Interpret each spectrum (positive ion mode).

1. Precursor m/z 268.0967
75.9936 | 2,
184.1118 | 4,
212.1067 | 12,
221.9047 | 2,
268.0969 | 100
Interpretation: Ion formula probably C16H14NO3+. Likely class: Coumarins and derivatives. Confidence 0.86. Retention 6.7 min.
Ranked candidates for C16H15NO4 [M+H-H2O]+: Coumarin 343, O=C(O)c1cc2cc3c4c(c2oc1=O)CCCN4CCC3: 0.30; none of these: 0.70
Peaks: 268.0969 precursor; 212.1067 C14H14NO+ (loss of C2O2); 184.1118 C13H14N+ (loss of C3O3)

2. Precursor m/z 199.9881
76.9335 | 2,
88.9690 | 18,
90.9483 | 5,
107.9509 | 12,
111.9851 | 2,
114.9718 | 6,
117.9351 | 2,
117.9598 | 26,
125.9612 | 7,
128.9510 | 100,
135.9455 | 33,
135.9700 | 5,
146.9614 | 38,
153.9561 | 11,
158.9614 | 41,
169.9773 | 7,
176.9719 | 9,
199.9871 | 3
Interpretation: Reads as inorganic or metal-containing ion. Confidence 0.80. Retention 6.8 min.

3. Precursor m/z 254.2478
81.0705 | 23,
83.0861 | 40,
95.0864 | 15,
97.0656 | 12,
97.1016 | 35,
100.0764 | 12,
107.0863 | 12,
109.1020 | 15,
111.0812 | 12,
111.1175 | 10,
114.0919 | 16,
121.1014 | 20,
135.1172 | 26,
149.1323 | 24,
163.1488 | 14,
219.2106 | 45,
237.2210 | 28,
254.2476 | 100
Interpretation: Likely formula C16H31NO ([M+H]+, ion C16H32NO+). Likely class: Fatty Acyls. Confidence 0.73. Retention 6.8 min.
Peaks: 254.2476 precursor; 237.2210 C16H29O+ (loss of NH3); 219.2106 C16H27+ (loss of H2O + NH3); 135.1172 C10H15+; 121.1014 C9H13+; 114.0919 C6H12NO+; 111.1175 C8H15+; 111.0812 C7H11O+; 109.1020 C8H13+; 107.0863 C8H11+; 100.0764 C5H10NO+; 97.1016 C7H13+; 97.0656 C6H9O+; 95.0864 C7H11+; 83.0861 C6H11+; 81.0705 C6H9+

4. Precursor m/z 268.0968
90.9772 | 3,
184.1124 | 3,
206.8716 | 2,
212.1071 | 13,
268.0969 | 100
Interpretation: Ion formula C16H14NO3+; adduct and structure open. Confidence 0.92. Retention 6.8 min.
Ranked candidates: Coumarin 343, O=C(O)c1cc2cc3c4c(c2oc1=O)CCCN4CCC3 as [M+H-H2O]+: 0.30; 1-(4-methoxyphenyl)-4-phenylazetidine-2,3-dione, COc1ccc(N2C(=O)C(=O)C2c2ccccc2)cc1 as [M+H]+: 0.04; none of these: 0.66
Peaks: 268.0969 precursor; 212.1071 C14H14NO+ (loss of C2O2); 184.1124 C13H14N+ (loss of C3O3)

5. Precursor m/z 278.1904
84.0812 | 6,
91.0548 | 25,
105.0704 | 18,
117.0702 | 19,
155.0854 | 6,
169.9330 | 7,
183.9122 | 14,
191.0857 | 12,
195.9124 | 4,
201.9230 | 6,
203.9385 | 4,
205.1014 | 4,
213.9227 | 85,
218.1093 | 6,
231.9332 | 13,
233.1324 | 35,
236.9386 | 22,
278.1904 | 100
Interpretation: Ion formula C20H24N+; adduct and structure open. Retention 6.8 min.

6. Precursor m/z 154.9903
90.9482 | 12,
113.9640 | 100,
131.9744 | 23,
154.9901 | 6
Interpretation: Reads as inorganic or metal-containing ion. Confidence 0.80. Retention 6.8 min.

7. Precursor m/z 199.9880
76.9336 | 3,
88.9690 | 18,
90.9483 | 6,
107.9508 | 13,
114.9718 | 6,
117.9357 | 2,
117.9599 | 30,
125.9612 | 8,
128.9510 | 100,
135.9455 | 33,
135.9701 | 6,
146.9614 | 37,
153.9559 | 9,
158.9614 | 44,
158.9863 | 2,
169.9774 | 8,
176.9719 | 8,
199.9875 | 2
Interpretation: Reads as inorganic or metal-containing ion. Confidence 0.80. Retention 6.9 min.

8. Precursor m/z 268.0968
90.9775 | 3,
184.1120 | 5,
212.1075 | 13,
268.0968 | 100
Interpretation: Ion formula C16H14NO3+; adduct and structure open. Confidence 0.92. Retention 6.9 min.
Ranked candidates: Coumarin 343, O=C(O)c1cc2cc3c4c(c2oc1=O)CCCN4CCC3 as [M+H-H2O]+: 0.30; 1-(4-methoxyphenyl)-4-phenylazetidine-2,3-dione, COc1ccc(N2C(=O)C(=O)C2c2ccccc2)cc1 as [M+H]+: 0.04; none of these: 0.66
Peaks: 268.0968 precursor; 212.1075 C14H14NO+ (loss of C2O2); 184.1120 C13H14N+ (loss of C3O3)

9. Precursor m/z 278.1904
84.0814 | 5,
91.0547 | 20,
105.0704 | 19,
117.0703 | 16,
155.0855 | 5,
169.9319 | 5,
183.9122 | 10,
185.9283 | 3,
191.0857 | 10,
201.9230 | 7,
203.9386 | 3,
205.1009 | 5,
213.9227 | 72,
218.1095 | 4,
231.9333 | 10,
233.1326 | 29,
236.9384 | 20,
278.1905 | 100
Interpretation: Ion formula C20H24N+; adduct and structure open. Retention 6.9 min.

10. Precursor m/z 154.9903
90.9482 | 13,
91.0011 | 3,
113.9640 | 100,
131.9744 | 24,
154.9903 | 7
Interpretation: Reads as inorganic or metal-containing ion. Confidence 0.65. Retention 6.9 min.

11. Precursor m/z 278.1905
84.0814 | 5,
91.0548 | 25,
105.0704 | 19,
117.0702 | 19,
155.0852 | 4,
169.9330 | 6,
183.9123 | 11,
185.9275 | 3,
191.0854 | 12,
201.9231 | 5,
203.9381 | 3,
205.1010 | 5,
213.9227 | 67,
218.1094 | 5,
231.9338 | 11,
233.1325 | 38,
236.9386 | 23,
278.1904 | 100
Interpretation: Ion formula C20H24N+; adduct and structure open. Likely class: Dibenzocycloheptenes. Confidence 1.00. Retention 7.0 min.
Peaks: 278.1904 precursor; 233.1325 C18H17+ (loss of C2H7N); 205.1010 C16H13+ (loss of C4H11N); 191.0854 C15H11+ (loss of C5H13N); 155.0852 C12H11+; 117.0702 C9H9+; 105.0704 C8H9+; 91.0548 C7H7+; 84.0814 C5H10N+

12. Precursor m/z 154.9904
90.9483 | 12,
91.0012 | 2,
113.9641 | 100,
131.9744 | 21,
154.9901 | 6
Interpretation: Reads as inorganic or metal-containing ion. Confidence 0.65. Retention 7.0 min.

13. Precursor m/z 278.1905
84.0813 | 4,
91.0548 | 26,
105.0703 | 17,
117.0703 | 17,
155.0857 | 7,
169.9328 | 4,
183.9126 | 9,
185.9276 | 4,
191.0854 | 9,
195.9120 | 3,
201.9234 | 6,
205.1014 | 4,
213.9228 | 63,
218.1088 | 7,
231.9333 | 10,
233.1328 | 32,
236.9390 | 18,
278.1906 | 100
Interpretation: Ion formula C20H24N+; adduct and structure open. Likely class: Dibenzocycloheptenes. Confidence 1.00. Retention 7.1 min.
Peaks: 278.1906 precursor; 233.1328 C18H17+ (loss of C2H7N); 218.1088 C17H14+•; 205.1014 C16H13+ (loss of C4H11N); 191.0854 C15H11+ (loss of C5H13N); 155.0857 C12H11+; 117.0703 C9H9+; 105.0703 C8H9+; 91.0548 C7H7+; 84.0813 C5H10N+

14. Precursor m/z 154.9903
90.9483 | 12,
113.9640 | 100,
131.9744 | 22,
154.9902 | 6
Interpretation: Reads as inorganic or metal-containing ion. Confidence 0.65. Retention 7.1 min.

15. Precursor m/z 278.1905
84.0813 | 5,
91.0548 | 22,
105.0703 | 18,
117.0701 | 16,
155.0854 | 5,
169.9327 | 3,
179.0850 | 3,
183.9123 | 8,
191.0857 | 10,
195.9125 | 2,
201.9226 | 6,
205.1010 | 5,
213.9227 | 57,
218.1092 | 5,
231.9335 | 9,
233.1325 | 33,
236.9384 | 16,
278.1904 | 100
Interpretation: Ion formula C20H24N+; adduct and structure open. Likely class: Dibenzocycloheptenes. Confidence 1.00. Retention 7.2 min.
Peaks: 278.1904 precursor; 233.1325 C18H17+ (loss of C2H7N); 205.1010 C16H13+ (loss of C4H11N); 191.0857 C15H11+ (loss of C5H13N); 179.0850 C14H11+ (loss of C6H13N); 155.0854 C12H11+; 117.0701 C9H9+; 105.0703 C8H9+; 91.0548 C7H7+; 84.0813 C5H10N+

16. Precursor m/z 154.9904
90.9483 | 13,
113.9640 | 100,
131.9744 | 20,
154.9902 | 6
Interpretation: Reads as iron adduct ion (FeC4H7N2O+). Confidence 0.86. Retention 7.2 min.

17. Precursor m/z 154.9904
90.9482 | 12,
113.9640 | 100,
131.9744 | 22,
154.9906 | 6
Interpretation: Reads as inorganic or metal-containing ion. Confidence 0.80. Retention 7.3 min.

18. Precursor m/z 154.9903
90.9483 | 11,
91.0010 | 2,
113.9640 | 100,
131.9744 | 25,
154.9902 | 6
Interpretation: Reads as inorganic or metal-containing ion. Confidence 0.80. Retention 7.4 min.

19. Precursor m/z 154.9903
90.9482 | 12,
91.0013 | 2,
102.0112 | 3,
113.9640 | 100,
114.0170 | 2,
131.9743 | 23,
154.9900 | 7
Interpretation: Reads as inorganic or metal-containing ion. Confidence 0.80. Retention 7.6 min.

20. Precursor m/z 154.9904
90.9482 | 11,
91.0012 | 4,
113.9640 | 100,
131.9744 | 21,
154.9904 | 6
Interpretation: Reads as iron adduct ion (FeC4H7N2O+). Confidence 0.86. Retention 7.7 min.

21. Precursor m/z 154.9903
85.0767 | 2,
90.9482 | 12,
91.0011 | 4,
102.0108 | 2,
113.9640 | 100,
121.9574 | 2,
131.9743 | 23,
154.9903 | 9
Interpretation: Reads as inorganic or metal-containing ion. Confidence 0.80. Retention 7.8 min.

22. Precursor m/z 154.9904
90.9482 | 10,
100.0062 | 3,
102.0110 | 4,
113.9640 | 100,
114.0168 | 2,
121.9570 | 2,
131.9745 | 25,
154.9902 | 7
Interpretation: Reads as iron adduct ion (FeC4H7N2O+). Confidence 0.86. Retention 7.9 min.

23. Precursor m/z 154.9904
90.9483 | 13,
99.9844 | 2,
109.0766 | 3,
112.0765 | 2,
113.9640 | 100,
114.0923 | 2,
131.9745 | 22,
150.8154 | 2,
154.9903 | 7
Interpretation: Reads as iron adduct ion (FeC4H7N2O+). Confidence 0.86. Retention 8.0 min.

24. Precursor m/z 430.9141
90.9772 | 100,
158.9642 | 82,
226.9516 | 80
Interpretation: Reads as salt cluster ion (C6H6O12Na7+). Confidence 0.84. Retention 8.4 min.

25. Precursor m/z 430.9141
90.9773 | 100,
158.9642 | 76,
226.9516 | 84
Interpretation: Reads as salt cluster ion (C6H6O12Na7+). Confidence 0.84. Retention 8.5 min.

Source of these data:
Mass spectrometer: Q Exactive
Study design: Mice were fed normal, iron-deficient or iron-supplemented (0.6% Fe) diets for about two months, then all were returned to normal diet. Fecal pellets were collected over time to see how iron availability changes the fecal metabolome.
Run type: pooled QC
Method: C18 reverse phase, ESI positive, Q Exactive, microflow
Study: 09182020 Mouse diet study microflow
Keywords: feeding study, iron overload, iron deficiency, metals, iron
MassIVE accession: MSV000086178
